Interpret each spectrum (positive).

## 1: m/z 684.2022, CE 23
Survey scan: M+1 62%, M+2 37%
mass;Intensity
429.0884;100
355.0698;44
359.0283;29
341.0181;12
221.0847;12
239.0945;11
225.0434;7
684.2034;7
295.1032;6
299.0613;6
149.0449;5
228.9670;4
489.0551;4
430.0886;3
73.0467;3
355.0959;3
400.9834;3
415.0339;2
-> Likely siloxane background ion. RT = 18.0 min

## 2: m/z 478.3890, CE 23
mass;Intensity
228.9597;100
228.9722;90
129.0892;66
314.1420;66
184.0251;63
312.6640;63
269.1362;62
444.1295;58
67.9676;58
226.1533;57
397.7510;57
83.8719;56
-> Tentative composition C29H52NO4+. This scan alone may not settle the call. Much of the strong signal is not assigned to this ion. The spectrum may be mixed. RT = 18.0 min

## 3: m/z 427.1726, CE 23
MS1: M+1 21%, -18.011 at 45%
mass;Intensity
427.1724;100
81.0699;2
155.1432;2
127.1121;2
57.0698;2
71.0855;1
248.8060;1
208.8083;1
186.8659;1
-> Tentative composition C22H28NaO7+. This ion alone may not settle the call. RT = 18.0 min.
Fragment ions: 427.1724 precursor; 155.1432 C10H19O+; 127.1121 C8H15O+; 81.0699 C6H9+; 71.0855 C5H11+; 57.0698 C4H9+

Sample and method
Sample origin: Homo sapiens
Mass spectrometer: Thermo Orbitrap Exploris 240
Material: cultured fibroblast cells
Time: 48 hours post infection
Strain: HFF-hTERT fibroblasts
Treatment: HCMV infection (TB40/E-GFP)
Sample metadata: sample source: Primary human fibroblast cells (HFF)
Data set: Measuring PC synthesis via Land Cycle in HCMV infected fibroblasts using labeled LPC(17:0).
